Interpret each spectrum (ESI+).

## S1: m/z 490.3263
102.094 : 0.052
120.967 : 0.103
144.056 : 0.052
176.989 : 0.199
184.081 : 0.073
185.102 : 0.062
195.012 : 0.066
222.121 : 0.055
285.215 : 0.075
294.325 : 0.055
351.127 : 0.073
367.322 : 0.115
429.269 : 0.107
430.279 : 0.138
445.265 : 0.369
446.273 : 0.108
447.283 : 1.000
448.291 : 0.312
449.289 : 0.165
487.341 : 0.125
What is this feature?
The ion is C23H50NNaO6P+. A better scan would help confirm this. Eluted at 6.7 min.

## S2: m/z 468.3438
98.985 : 0.106 = H4O4P+
99.079 : 0.060
123.122 : 0.071
133.092 : 0.053
142.033 : 0.073
149.022 : 0.076
155.013 : 0.110
219.213 : 0.053 = C16H27+
253.261 : 0.056
283.160 : 0.052
294.315 : 1.000 = C20H40N+
295.121 : 0.053
295.316 : 0.398
305.205 : 0.049
312.327 : 0.230 = C20H42NO+
313.335 : 0.163
338.203 : 0.052
339.317 : 0.066
392.296 : 0.109 = C20H43NO4P+ (C3H8O2 lost)
449.320 : 0.069
452.336 : 0.052
466.316 : 0.060
What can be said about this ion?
Probably LPE O-18:0, C23H50NO6P, as [M+H]+. (p = 0.84). Eluted at 6.7 min.

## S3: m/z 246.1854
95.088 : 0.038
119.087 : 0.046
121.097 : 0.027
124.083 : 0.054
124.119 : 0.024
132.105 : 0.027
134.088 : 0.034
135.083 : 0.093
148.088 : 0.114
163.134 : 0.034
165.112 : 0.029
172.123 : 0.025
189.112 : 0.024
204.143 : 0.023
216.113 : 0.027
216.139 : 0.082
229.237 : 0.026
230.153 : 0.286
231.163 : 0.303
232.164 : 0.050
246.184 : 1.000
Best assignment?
Unassigned. Eluted at 6.8 min.

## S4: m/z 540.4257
102.093 : 0.086
123.118 : 0.123 = C9H15+
283.263 : 0.375 = C18H35O2+
284.266 : 0.083
340.320 : 1.000 = C21H42NO2+
341.324 : 0.214
366.334 : 0.053
540.425 : 0.137
Annotation?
Likely formula C31H57NO6 ([M+H]+, ion C31H58NO6+). Class: Fatty Acyls. (p = 0.81). Eluted at 6.8 min.
Possible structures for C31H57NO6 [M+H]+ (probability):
23% CCCCCCCCCCCCCCCC(=O)OCCN1C(C)(C)CC(OC(=O)CCC(=O)O)CC1(C)C (in silico)
77% none of these

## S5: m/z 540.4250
102.092 : 0.086 = C5H12NO+
123.118 : 0.129 = C9H15+
283.263 : 0.400 = C18H35O2+
284.268 : 0.065
340.321 : 1.000 = C21H42NO2+
341.324 : 0.199
366.336 : 0.062 = C23H44NO2+
540.424 : 0.125 = C31H58NO6+ precursor
What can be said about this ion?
Likely formula C31H57NO6 ([M+H]+, ion C31H58NO6+). (p = 0.81). Eluted at 6.8 min.
Possible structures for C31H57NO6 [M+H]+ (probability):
23% CCCCCCCCCCCCCCCC(=O)OCCN1C(C)(C)CC(OC(=O)CCC(=O)O)CC1(C)C (in silico)
77% none of these

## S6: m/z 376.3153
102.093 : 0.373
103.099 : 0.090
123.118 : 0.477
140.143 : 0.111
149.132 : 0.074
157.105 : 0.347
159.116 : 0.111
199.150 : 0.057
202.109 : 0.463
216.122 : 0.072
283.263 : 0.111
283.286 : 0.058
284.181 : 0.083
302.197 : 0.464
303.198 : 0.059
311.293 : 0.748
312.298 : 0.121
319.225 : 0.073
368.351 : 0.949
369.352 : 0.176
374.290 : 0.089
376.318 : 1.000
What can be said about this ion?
Small ions: 140.143 C9H18N+, 123.118 C9H15+. Eluted at 6.9 min.

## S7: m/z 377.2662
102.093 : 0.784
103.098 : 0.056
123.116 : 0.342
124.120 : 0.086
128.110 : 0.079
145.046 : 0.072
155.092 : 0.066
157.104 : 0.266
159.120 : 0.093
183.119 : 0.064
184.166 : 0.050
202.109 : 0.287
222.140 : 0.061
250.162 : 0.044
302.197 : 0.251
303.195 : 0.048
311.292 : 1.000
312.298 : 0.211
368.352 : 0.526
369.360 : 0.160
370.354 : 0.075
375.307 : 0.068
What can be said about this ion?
Best ion formula, uncertain: C21H38NaO4+. Another ion of the same compound would help confirm this. Much of the strong signal is not assigned to this ion. Eluted at 7.0 min.

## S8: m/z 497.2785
184.074 : 0.022
309.125 : 0.016 = C10H21N4O5S+
328.312 : 0.018
385.160 : 0.030
441.133 : 0.015
441.216 : 0.382 = C20H33N4O5S+ (C4H8 lost)
442.219 : 0.112
443.221 : 0.021
497.279 : 1.000 = C24H41N4O5S+ precursor
Annotation?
Tentatively Cc1c(C)c(S(=O)(=O)NC(N)=NCCCC(N)C(=O)OC(C)(C)C)c(C)c2c1OC(C)(C)CC2 (C24H40N4O5S, [M+H]+). A better scan would help confirm this. (p = 0.54). Eluted at 7.0 min.
Possible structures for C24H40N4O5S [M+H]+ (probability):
54% Cc1c(C)c(S(=O)(=O)NC(N)=NCCCC(N)C(=O)OC(C)(C)C)c(C)c2c1OC(C)(C)CC2
46% none of these

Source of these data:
Species: Trachymyrmex septentrionalis
Instrument: maXis
This injection: extract: dichloromethane:methanol 2:1; material: ants; method: C18 reversed phase, ESI positive, maXis Q-TOF
Study: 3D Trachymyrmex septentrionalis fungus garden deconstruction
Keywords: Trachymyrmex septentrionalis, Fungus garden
